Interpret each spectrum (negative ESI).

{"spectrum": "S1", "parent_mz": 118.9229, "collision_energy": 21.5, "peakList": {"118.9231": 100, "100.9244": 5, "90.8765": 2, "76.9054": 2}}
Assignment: Likely inorganic or metal-containing ion. This scan alone may not settle the call. Estimated probability 0.78. The spectrum may be mixed. Retention 26.8 min.

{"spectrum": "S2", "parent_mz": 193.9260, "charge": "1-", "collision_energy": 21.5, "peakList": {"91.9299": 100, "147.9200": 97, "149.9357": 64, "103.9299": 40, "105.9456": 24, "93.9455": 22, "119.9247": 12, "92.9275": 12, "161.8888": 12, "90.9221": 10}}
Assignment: Likely inorganic or metal-containing ion. Estimated probability 0.80. Retention 26.8 min.

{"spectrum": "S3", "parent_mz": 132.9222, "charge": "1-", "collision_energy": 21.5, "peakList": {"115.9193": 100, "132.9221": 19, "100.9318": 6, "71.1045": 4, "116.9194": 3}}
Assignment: Likely inorganic or metal-containing ion. This scan alone may not settle the call. Estimated probability 0.77. Retention 26.8 min.

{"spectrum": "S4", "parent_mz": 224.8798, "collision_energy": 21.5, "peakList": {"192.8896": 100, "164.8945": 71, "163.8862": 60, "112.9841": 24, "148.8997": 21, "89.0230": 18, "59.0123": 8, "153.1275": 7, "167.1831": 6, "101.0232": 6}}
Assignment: Likely inorganic or metal-containing ion. Estimated probability 0.80. The spectrum may be mixed. Retention 26.9 min.

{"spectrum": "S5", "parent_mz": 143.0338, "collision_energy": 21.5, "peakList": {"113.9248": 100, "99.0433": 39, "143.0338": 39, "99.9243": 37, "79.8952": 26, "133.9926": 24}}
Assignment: Likely inorganic or metal-containing ion. This scan alone may not settle the call. Estimated probability 0.78. The spectrum may be mixed. Retention 26.9 min.

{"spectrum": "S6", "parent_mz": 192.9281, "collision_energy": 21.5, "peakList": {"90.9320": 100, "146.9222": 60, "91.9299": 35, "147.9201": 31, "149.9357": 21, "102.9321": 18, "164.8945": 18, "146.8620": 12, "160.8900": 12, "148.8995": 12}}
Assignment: Likely inorganic or metal-containing ion. Estimated probability 0.80. Retention 26.9 min.

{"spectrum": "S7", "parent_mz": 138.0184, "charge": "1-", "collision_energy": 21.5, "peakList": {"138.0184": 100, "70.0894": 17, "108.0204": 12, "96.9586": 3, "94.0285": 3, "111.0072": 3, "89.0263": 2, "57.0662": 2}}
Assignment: Likely inorganic or metal-containing ion. This scan alone may not settle the call. Estimated probability 0.78. Retention 26.9 min.

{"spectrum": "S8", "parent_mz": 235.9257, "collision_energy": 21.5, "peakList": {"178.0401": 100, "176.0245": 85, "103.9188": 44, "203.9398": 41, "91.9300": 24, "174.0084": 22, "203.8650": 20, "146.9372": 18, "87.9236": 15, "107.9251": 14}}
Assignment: Likely inorganic or metal-containing ion. Estimated probability 0.80. Retention 26.9 min.

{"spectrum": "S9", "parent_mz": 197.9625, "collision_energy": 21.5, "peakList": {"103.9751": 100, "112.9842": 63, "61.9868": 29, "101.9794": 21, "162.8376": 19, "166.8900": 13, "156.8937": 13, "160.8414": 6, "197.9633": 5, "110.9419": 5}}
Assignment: Likely inorganic or metal-containing ion. Estimated probability 0.80. Retention 26.9 min.

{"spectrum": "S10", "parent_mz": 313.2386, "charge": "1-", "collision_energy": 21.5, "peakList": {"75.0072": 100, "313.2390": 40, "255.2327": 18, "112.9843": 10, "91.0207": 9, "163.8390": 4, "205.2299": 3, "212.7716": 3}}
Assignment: Likely formula C18H34O4 ([M-H]-, ion C18H33O4-). Much of the strong signal is not assigned to this ion. Retention 26.9 min.

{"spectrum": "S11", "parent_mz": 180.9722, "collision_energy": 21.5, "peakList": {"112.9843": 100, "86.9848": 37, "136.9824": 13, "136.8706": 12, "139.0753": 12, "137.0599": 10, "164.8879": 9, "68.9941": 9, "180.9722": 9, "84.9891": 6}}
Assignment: Likely inorganic or metal-containing ion. Estimated probability 0.80. The spectrum may be mixed. Retention 26.9 min.

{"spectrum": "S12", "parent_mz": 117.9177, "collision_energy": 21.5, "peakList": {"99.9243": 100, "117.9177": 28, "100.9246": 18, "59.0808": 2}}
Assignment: Likely inorganic or metal-containing ion. This scan alone may not settle the call. Estimated probability 0.78. The spectrum may be mixed. Retention 26.9 min.

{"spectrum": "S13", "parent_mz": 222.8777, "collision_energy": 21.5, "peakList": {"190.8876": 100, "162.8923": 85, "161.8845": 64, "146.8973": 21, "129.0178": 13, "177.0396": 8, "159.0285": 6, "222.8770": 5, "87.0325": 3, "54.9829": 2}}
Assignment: Likely inorganic or metal-containing ion. Estimated probability 0.80. Retention 26.9 min.

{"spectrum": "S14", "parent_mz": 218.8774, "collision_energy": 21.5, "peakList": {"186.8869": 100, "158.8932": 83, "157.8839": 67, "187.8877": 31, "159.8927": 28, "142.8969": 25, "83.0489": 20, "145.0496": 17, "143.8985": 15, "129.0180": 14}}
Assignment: Likely inorganic or metal-containing ion. Estimated probability 0.80. Retention 26.9 min.

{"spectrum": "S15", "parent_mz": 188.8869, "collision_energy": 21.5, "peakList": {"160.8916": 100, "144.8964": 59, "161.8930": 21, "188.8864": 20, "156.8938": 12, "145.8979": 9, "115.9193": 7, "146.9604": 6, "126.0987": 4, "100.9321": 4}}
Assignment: Likely inorganic or metal-containing ion. Estimated probability 0.80. Retention 26.9 min.

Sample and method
Organism: Solanum lycopersicum
Acquired on: Thermo Q Exactive Plus Orbitrap
Treatment: control (no waterlogging)
Method: C30 reversed phase, negative mode
Strain: Moneymaker
Material: roots
Extract: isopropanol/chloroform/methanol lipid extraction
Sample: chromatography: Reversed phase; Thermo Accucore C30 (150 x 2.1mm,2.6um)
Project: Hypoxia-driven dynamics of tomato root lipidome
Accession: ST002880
